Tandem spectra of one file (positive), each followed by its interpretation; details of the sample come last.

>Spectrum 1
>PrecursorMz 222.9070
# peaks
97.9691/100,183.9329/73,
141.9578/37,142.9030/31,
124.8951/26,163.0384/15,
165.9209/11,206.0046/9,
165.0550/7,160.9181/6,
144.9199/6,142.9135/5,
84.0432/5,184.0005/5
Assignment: Reads as inorganic or metal-containing ion. Elutes at 135 s.

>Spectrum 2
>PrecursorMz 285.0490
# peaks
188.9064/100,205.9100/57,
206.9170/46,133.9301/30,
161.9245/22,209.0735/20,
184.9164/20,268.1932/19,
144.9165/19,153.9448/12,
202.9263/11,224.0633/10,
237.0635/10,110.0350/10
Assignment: Reads as inorganic or metal-containing ion. Elutes at 211 s.

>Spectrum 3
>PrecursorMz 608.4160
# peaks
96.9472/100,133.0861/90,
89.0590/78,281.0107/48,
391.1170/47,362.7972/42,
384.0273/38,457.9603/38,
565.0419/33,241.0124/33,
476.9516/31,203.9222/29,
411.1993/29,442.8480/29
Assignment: Fragments with one fitting formula: 133.0861 C6H13O3+. Commonly read as 133.0861 (polyethylene glycol unit), though other structures fit. No confident formula. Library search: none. Elutes at 200 s.

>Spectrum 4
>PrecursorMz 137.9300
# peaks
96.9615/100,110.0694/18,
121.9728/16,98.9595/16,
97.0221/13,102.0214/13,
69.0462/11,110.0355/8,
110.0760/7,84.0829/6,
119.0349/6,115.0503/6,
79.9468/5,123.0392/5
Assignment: Reads as inorganic or metal-containing ion. This scan alone may not settle the call. Elutes at 185 s.

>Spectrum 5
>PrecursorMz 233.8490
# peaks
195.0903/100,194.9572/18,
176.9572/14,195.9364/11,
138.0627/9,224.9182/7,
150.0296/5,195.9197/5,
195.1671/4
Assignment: Best ion formula, uncertain: C4BrCl2NNa+. Much of the strong signal is not assigned to this ion. Elutes at 199 s.

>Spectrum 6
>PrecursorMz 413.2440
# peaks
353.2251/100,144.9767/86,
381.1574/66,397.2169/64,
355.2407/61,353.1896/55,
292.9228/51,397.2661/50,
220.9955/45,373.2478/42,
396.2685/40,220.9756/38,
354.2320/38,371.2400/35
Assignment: Best ion formula, uncertain: C24H33N2O4+. Much of the strong signal is not assigned to this ion. Elutes at 141 s.

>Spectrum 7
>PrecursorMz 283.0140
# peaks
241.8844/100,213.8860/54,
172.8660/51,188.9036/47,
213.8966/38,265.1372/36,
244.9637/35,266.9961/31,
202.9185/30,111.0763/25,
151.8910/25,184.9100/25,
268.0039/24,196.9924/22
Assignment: Reads as inorganic or metal-containing ion. Elutes at 73 s.

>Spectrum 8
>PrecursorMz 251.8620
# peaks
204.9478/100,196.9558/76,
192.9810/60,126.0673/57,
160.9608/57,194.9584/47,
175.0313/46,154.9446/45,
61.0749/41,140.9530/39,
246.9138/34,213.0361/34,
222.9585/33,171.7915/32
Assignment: Reads as inorganic or metal-containing ion. Elutes at 42 s.

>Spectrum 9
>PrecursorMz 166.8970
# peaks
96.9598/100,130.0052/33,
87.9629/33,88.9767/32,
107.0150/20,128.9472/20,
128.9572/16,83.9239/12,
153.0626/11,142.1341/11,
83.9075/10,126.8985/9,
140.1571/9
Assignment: Reads as inorganic or metal-containing ion. Elutes at 29 s.

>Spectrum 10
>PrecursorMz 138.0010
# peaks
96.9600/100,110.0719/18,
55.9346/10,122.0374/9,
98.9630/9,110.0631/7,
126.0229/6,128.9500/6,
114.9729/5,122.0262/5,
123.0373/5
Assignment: Reads as inorganic or metal-containing ion. Elutes at 63 s.

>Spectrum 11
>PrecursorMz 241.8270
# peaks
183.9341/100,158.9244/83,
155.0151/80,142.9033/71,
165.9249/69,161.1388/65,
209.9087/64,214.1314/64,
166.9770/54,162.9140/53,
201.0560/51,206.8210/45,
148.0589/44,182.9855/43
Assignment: Reads as inorganic or metal-containing ion. Elutes at 30 s.

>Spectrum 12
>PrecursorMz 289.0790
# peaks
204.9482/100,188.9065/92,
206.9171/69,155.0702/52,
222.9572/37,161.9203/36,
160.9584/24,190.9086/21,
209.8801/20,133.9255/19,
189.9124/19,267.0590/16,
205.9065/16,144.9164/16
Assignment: Reads as inorganic or metal-containing ion. This scan alone may not settle the call. Elutes at 217 s.

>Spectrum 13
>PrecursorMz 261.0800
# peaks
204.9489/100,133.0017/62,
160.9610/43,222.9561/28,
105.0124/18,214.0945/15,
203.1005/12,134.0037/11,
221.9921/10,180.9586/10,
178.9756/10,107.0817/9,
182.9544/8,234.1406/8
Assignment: Fragments with one fitting formula: 107.0817 C3H11N2O2+. No confident formula. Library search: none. Elutes at 158 s.

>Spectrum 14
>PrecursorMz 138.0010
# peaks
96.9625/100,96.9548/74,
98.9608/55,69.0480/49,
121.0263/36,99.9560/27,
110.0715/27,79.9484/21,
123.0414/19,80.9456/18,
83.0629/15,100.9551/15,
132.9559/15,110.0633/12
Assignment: Reads as inorganic or metal-containing ion. Elutes at 93 s.

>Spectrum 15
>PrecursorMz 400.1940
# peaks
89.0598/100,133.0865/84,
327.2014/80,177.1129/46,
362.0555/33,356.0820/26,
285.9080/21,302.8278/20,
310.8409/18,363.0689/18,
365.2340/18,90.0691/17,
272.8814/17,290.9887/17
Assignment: Fragments with one fitting formula: 133.0865 C6H13O3+, 89.0598 C4H9O2+. Commonly read as 133.0865 (polyethylene glycol unit), 89.0598 (polyethylene glycol unit), though other structures fit. No confident formula. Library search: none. Elutes at 216 s.

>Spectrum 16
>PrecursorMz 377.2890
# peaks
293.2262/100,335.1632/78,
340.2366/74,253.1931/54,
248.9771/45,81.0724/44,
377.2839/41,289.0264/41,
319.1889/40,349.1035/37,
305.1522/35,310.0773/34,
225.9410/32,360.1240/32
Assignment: No confident formula. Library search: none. Elutes at 222 s.

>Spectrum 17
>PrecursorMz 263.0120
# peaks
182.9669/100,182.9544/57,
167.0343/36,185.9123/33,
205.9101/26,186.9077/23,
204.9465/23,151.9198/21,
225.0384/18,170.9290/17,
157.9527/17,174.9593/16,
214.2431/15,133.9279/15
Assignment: Best ion formula, uncertain: C7H13NaO5PS+. Much of the strong signal is not assigned to this ion. Elutes at 23 s.

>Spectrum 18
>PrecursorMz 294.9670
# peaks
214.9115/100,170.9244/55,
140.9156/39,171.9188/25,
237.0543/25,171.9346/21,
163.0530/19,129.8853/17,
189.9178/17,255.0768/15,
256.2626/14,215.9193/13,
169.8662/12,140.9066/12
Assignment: Reads as inorganic or metal-containing ion. Elutes at 23 s.

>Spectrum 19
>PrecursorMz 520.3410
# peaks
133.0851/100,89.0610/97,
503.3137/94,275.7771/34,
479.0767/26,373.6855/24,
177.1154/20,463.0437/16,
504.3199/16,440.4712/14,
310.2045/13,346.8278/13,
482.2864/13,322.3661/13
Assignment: Neutral losses: NH3 to 503.3137. No confident formula. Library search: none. Elutes at 194 s.

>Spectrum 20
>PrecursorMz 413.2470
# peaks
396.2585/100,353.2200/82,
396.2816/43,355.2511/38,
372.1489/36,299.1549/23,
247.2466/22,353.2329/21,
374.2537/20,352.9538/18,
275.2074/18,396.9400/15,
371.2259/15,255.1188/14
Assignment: No confident formula. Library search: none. Elutes at 49 s.

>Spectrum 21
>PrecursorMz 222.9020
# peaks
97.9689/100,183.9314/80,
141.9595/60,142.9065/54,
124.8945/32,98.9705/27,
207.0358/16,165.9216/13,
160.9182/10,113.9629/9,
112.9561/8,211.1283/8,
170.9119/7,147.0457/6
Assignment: Reads as inorganic or metal-containing ion. Elutes at 53 s.

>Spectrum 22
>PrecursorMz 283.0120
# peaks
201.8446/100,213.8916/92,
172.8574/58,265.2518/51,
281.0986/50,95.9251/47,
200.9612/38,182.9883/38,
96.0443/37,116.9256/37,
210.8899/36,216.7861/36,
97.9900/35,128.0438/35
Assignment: Reads as inorganic or metal-containing ion. Elutes at 9 s.

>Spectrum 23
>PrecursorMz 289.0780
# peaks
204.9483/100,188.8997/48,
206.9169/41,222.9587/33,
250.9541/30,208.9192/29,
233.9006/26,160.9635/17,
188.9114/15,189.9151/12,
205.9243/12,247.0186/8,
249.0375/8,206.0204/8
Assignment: Reads as inorganic or metal-containing ion. Elutes at 180 s.

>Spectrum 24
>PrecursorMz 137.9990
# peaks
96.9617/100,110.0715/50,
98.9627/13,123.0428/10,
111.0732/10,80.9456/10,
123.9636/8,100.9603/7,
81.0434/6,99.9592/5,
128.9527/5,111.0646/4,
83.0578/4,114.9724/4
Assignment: Reads as inorganic or metal-containing ion. Elutes at 153 s.

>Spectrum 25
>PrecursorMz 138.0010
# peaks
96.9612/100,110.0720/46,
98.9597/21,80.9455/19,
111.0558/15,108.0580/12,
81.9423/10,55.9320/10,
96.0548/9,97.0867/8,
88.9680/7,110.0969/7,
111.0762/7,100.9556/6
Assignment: No confident formula. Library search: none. Elutes at 2 s.

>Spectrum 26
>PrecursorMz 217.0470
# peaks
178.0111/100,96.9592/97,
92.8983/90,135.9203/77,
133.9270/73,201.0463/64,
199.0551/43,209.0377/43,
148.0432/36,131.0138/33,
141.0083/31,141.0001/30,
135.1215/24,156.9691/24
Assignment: No confident formula. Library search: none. Elutes at 196 s.

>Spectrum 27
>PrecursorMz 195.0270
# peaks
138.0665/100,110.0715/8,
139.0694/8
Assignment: No confident formula. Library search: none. Elutes at 122 s.

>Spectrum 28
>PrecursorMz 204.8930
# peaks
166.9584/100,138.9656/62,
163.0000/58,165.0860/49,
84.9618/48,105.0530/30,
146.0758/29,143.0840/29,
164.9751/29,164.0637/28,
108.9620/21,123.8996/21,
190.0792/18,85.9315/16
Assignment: No confident formula. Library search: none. Elutes at 191 s.

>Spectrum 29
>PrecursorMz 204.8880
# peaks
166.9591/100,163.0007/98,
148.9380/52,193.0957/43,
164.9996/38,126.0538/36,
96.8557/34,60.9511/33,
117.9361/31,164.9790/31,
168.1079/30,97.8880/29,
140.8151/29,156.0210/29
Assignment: Reads as inorganic or metal-containing ion. Elutes at 81 s.

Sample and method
Instrument: Xevo TQ MS
Run details: run type: blank
Data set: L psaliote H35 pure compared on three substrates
Keywords: Hyperparasite fungi
Repository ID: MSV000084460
